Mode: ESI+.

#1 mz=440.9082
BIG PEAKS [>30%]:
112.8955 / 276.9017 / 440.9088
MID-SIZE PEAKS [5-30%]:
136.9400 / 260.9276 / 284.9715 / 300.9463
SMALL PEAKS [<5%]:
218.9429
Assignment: Likely inorganic or metal-containing ion. Eluted at 0.4 min.

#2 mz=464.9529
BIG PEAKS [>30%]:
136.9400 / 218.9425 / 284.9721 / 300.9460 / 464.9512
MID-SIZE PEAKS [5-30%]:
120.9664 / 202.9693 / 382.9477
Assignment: Likely inorganic or metal-containing ion. Eluted at 0.4 min.

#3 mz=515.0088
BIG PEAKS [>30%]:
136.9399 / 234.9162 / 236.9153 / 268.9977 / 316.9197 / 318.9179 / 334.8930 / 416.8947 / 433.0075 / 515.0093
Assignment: Likely inorganic or metal-containing ion. Eluted at 0.4 min.

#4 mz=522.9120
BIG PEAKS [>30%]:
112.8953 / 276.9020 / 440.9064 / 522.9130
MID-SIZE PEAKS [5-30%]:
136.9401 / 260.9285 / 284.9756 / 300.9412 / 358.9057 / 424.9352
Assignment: Likely inorganic or metal-containing ion. Eluted at 0.4 min.

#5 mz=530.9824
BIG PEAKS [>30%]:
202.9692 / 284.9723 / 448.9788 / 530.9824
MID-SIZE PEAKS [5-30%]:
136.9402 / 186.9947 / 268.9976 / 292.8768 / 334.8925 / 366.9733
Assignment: Likely inorganic or metal-containing ion. Eluted at 0.4 min.

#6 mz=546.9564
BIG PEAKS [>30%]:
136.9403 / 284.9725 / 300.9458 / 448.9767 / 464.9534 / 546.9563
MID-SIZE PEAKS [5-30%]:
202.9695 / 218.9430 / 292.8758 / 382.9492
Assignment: Likely inorganic or metal-containing ion. Eluted at 0.4 min.

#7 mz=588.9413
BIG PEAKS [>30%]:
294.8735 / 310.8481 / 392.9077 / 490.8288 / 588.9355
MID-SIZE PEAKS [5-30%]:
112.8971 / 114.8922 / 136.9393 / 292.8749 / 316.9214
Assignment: Likely inorganic or metal-containing ion. Eluted at 0.4 min.

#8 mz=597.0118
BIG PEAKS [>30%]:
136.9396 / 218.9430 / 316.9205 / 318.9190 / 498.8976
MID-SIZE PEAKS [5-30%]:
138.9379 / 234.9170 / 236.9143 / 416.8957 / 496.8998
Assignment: Likely inorganic or metal-containing ion. Eluted at 0.4 min.

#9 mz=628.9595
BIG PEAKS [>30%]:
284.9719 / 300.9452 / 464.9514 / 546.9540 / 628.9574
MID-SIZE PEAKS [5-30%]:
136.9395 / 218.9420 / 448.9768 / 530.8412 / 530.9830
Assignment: Likely inorganic or metal-containing ion. Eluted at 0.4 min.

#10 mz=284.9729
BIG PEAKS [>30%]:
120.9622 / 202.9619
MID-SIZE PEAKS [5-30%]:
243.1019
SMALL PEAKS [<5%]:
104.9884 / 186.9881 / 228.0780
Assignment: Reads as salt cluster ion (C6H9O6Na3K+). A better scan would help confirm this. Eluted at 0.4 min.

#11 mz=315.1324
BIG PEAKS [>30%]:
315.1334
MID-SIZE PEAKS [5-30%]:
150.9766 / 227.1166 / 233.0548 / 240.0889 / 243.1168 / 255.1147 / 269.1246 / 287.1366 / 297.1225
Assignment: Ion C17H19N2O4+, likely [M+H]+ of C17H18N2O4; structure open. Eluted at 0.4 min.

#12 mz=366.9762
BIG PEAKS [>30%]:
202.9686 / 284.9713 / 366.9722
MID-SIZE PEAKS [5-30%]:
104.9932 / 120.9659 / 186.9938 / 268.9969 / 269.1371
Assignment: Likely inorganic or metal-containing ion. Eluted at 0.4 min.

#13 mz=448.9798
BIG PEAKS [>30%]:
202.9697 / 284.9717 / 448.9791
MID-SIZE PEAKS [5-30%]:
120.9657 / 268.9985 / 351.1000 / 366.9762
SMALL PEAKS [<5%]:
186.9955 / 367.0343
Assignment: Likely inorganic or metal-containing ion. Eluted at 0.4 min.

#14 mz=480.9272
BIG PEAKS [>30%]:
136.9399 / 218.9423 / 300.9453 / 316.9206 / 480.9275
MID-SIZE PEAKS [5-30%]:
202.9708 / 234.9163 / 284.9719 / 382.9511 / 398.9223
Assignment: Likely inorganic or metal-containing ion. Eluted at 0.4 min.

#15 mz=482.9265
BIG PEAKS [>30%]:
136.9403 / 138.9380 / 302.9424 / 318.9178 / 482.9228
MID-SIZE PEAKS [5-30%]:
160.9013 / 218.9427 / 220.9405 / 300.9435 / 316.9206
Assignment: Likely inorganic or metal-containing ion. Eluted at 0.4 min.

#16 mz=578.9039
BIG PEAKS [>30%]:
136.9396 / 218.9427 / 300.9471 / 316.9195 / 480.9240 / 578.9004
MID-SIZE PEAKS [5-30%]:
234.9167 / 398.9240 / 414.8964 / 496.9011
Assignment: Likely inorganic or metal-containing ion. Eluted at 0.4 min.

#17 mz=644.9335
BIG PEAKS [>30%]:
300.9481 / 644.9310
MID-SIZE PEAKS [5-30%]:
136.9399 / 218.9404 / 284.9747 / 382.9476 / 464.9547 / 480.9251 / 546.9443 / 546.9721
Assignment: Likely inorganic or metal-containing ion. Eluted at 0.4 min.

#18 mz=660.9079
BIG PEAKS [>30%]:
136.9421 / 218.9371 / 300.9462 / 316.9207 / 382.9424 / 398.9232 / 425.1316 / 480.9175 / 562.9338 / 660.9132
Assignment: Likely inorganic or metal-containing ion. A better scan would help confirm this. Eluted at 0.4 min.

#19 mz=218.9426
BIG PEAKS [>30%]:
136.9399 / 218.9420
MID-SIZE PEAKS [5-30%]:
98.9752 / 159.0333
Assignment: Likely inorganic or metal-containing ion. Eluted at 0.5 min.

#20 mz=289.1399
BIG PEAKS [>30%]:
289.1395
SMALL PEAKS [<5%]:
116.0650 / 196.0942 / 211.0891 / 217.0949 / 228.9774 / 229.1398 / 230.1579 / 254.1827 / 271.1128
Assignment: Formula: undetermined. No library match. Eluted at 0.5 min.

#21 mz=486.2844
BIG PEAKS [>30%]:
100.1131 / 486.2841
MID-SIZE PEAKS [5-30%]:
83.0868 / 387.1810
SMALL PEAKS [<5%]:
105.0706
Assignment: Tentative formulas, best first: C28H40NO6+ (76% of fragment height). Assuming C28H40NO6+: main product ions: 387.1810 C22H27O6+, 105.0706 C8H9+, 100.1131 C6H14N+. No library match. Eluted at 0.5 min.

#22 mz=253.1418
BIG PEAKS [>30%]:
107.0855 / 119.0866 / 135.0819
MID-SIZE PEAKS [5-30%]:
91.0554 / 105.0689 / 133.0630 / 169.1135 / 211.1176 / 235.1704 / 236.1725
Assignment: Small ions: 107.0855 C8H11+. Formula: undetermined. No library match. Eluted at 0.5 min.

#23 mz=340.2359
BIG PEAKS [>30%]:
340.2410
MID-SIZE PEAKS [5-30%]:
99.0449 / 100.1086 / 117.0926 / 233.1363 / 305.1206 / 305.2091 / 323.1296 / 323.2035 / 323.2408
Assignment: Small ions: 99.0449 C5H7O2+. Formula: undetermined. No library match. Eluted at 0.5 min.

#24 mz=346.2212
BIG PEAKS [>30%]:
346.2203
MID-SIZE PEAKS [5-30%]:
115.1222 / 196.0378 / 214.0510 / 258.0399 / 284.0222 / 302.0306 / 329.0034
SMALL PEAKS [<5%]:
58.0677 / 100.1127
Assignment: Small ions: 115.1222 C6H15N2+, 100.1127 C6H14N+. Formula: undetermined. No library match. Eluted at 0.5 min.

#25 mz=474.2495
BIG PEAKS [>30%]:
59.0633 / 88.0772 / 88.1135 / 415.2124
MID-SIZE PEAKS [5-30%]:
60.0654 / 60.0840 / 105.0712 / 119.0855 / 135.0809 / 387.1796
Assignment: Small ions: 135.0809 C9H11O+, 119.0855 C9H11+. Formula: undetermined. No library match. Eluted at 0.5 min.

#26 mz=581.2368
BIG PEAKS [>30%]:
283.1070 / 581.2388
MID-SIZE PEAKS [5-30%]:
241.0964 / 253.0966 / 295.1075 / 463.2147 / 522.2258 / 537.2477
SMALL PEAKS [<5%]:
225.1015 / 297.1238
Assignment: Ion C33H33N4O6+, likely [M+H]+ of C33H32N4O6; structure open. Eluted at 0.5 min.
Annotated peaks: 581.2388 C33H33N4O6+ precursor | 537.2477 C32H33N4O4+ | 463.2147 C29H27N4O2+ | 297.1238 C17H17N2O3+ | 295.1075 C17H15N2O3+ | 283.1070 C16H15N2O3+ | 253.0966 C15H13N2O2+ | 241.0964 C14H13N2O2+ | 225.1015 C14H13N2O+
Chance of each structure for C33H32N4O6 [M+H]+: C#CC1=C(C)C(=O)NC1=Cc1[nH]c(C=C2N=C(C=C3NC(=O)C(C=C)=C3C)C(C)=C2CCC(=O)O)c(CCC(=O)O)c1C (in silico), p=7% | C=CC1=C(C)C(=Cc2[nH]c(C=C3NC(=O)C(C=CC(=O)O)=C3C)c(C)c2C=C)N=C1C=C1NC(=O)C(CCC(=O)O)=C1C (in silico), p=3% | not listed, p=90%

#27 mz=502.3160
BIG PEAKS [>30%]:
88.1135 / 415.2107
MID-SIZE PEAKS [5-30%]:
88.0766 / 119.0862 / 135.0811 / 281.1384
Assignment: Small ions: 135.0811 C9H11O+, 119.0862 C9H11+, 88.0766 C4H10NO+. Formula: undetermined. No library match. Eluted at 0.5 min.

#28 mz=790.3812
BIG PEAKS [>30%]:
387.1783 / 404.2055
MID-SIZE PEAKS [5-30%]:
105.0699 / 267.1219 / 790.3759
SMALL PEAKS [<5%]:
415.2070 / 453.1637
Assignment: Ion formula probably C44H56NO12+. Another ion of the same compound would help confirm this. Eluted at 0.6 min.
Annotated peaks: 790.3759 C44H56NO12+ precursor | 415.2070 C31H27O+ | 404.2055 C22H30NO6+ | 387.1783 C22H27O6+ | 267.1219 C14H19O5+ | 105.0699 C8H9+

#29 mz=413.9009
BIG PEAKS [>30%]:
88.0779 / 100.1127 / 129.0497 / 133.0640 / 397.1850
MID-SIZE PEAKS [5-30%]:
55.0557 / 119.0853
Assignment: Small ions: 119.0853 C9H11+, 100.1127 C6H14N+. Formula: undetermined. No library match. Eluted at 0.6 min.

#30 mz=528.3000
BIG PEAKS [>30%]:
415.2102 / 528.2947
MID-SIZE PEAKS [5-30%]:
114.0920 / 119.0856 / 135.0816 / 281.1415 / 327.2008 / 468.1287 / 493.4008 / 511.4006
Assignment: Small ions: 119.0856 C9H11+, 114.0920 C6H12NO+. Formula: undetermined. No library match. Eluted at 0.6 min.

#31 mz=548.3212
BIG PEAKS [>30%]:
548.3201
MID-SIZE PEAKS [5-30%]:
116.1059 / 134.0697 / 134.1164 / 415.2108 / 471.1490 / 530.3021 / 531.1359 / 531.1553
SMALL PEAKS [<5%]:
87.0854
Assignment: Formula: undetermined. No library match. Eluted at 0.6 min.

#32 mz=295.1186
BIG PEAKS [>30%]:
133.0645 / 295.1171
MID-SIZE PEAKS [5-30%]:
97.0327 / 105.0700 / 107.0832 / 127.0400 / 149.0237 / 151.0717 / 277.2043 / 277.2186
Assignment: Small ions: 127.0400 C6H7O3+, 105.0700 C8H9+. Formula: undetermined. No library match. Eluted at 0.6 min.

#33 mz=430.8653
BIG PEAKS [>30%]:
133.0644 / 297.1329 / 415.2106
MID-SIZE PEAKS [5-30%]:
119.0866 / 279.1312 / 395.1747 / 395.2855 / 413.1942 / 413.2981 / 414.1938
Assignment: Small ions: 119.0866 C9H11+. Formula: undetermined. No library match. Eluted at 0.6 min.

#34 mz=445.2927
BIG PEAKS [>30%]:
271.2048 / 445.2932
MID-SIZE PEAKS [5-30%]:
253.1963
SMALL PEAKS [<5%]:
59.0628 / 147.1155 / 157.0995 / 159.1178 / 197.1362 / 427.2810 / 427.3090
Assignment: Ion formula probably C27H41O5+. A better scan would help confirm this. Eluted at 0.6 min.
Annotated peaks: 445.2932 C27H41O5+ precursor | 271.2048 C19H27O+ | 253.1963 C19H25+ | 159.1178 C12H15+

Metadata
Species: Homo sapiens
Sample metadata: material: plasma; treatment: rest; method: reversed-phase LC-MS, positive mode, QTOF; clinical group: healthy control
Dataset: Metabolomics Workbench ST000763 - GNPS - Untargeted metabolomics and lipidomics of scleroderma PAH discovery cohort
